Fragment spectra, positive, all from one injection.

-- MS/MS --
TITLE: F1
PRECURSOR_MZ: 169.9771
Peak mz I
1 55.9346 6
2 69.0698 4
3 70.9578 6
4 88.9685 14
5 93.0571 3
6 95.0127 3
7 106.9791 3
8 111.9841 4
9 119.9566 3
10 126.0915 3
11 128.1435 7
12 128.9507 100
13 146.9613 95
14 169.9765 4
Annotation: Reads as inorganic or metal-containing ion. Confidence 0.80. Observed at 799 s.

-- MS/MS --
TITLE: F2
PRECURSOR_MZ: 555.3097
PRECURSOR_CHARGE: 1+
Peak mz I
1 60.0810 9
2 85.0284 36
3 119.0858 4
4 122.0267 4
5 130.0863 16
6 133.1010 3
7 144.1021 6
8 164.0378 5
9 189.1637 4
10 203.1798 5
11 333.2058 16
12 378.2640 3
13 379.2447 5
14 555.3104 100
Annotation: Tentative formulas, best first: C28H47N2O7S+ 0.60. Under C28H47N2O7S+: assigned ions: 378.2640 C22H36NO4+, 333.2058 C20H29O4+, 203.1798 C15H23+, 189.1637 C14H21+, 164.0378 C5H10NO3S+, 144.1021 C7H14NO2+, 133.1010 C10H13+, 130.0863 C6H12NO2+, 122.0267 C3H8NO2S+, 119.0858 C9H11+, 85.0284 C4H5O2+, 60.0810 C3H10N+. Observed at 799 s.

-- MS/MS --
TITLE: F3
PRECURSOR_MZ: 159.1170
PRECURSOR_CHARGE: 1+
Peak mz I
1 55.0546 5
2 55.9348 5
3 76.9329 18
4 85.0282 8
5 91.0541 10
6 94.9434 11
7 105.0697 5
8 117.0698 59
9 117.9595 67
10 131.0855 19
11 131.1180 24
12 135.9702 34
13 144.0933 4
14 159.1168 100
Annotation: Best ion formula, uncertain: C12H15+. May be an in-source fragment. Observed at 793 s.

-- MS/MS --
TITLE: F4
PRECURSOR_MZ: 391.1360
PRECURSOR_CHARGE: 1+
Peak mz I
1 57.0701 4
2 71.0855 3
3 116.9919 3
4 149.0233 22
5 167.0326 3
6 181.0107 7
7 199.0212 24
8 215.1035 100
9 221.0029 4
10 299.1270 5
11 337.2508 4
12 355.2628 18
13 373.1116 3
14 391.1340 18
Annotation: Likely formula C18H24O8 ([M+Na]+, ion C18H24NaO8+). Confidence 0.82. Observed at 789 s.
Peak assignments: 391.1340 = C18H24NaO8+ precursor; 299.1270 = C18H19O4+ (H5NaO4 lost); 215.1035 = C12H16NaO2+ (C6H8O6 lost); 199.0212 = C6H8NaO6+ (C12H16O2 lost); 181.0107 = C6H6NaO5+; 149.0233 = C8H5O3+; 57.0701 = C4H9+

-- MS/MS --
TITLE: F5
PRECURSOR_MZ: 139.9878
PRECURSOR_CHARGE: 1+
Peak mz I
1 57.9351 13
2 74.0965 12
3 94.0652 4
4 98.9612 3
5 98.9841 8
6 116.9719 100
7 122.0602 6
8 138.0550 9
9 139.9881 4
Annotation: Reads as inorganic or metal-containing ion. Confidence 0.80. Observed at 791 s.

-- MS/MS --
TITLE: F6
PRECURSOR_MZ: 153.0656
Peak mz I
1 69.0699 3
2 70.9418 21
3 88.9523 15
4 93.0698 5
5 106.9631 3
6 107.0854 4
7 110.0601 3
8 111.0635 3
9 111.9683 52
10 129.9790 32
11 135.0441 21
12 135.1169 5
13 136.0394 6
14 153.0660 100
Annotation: Best ion formula, uncertain: C7H9N2O2+. A better scan would help confirm this. Much of the strong signal is not assigned to this ion. Observed at 795 s.

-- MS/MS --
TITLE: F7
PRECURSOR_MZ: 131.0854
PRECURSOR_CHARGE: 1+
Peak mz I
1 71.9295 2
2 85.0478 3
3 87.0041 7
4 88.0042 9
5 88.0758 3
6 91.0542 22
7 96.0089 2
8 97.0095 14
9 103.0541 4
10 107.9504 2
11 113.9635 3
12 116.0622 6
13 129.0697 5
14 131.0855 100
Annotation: Best ion formula, uncertain: C10H11+. May be an in-source fragment. Observed at 790 s.

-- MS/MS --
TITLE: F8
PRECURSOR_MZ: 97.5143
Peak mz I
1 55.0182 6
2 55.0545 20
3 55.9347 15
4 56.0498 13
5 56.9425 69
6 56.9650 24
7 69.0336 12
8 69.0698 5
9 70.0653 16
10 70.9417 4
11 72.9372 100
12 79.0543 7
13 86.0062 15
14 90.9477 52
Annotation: Unknown. Observed at 795 s.

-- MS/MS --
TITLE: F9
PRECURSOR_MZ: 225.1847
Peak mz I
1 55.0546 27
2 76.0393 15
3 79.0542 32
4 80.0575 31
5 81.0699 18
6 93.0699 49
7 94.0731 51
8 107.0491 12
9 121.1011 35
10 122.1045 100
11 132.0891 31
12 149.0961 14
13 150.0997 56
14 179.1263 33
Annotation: Best ion formula, uncertain: C14H25O2+. Much of the strong signal is not assigned to this ion. Observed at 789 s.

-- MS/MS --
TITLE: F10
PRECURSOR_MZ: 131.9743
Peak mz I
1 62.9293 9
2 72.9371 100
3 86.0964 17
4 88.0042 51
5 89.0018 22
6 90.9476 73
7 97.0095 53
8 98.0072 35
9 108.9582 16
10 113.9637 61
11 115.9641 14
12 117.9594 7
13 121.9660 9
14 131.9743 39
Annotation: Reads as iron adduct ion (FeC2H6NO2+). Confidence 0.97. Observed at 800 s.

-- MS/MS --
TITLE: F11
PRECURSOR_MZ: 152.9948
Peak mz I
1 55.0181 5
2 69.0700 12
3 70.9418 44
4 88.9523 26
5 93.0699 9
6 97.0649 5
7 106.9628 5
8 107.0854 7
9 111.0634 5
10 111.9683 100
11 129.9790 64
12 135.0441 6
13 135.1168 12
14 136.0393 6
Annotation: Reads as inorganic or metal-containing ion. A better scan would help confirm this. Confidence 0.78. Observed at 799 s.

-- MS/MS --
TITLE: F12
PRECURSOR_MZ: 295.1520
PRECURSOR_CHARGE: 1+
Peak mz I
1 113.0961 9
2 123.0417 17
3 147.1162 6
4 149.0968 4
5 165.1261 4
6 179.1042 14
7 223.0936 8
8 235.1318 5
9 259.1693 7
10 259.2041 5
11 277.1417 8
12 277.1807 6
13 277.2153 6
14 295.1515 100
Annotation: Precursor loses H2O to 277.1417, C2H4O2 to 235.1318. By mass alone: 147.1162 C11H15+, 113.0961 C7H13O+. Observed at 788 s.

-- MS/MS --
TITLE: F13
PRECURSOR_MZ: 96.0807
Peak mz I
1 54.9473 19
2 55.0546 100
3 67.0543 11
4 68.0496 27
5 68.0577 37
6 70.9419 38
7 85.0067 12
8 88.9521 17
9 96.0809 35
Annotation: Ion formula C6H10N+; adduct and structure open. A better scan would help confirm this. Confidence 0.98. Observed at 800 s.
Peak assignments: 96.0809 = C6H10N+ precursor; 68.0496 = C4H6N+ (C2H4 lost); 67.0543 = C5H7+ (CH3N lost); 55.0546 = C4H7+ (C2H3N lost)

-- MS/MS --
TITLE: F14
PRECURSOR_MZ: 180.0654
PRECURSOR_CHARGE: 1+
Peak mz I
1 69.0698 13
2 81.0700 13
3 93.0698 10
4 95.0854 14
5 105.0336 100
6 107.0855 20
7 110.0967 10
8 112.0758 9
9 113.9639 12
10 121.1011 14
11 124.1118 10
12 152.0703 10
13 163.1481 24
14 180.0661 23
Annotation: Tentatively Hippuric acid, O=C(O)CNC(=O)c1ccccc1 (C9H9NO3, [M+H]+). Confidence 0.58. Observed at 788 s.
Peak assignments: 180.0661 = C9H10NO3+ precursor; 152.0703 = C8H10NO2+ (CO lost); 105.0336 = C7H5O+ (C2H5NO2 lost); 93.0698 = C7H9+ (C2HNO3 lost); 81.0700 = C6H9+ (C3HNO3 lost)
Structure candidates for C9H9NO3 [M+H]+, most likely first: Hippuric acid, O=C(O)CNC(=O)c1ccccc1, p=0.58; not listed, p=0.42

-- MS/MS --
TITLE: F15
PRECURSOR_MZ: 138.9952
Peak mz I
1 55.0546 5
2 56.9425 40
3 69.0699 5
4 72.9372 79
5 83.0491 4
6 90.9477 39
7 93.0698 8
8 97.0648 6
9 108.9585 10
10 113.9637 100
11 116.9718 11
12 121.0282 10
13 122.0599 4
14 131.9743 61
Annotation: Reads as inorganic or metal-containing ion. Confidence 0.80. Observed at 799 s.

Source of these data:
Organism: Homo sapiens
This injection: method: LC-MS/MS positive, data-dependent MS2 setting IE1; treatment: nonsmokers; material: urine
Data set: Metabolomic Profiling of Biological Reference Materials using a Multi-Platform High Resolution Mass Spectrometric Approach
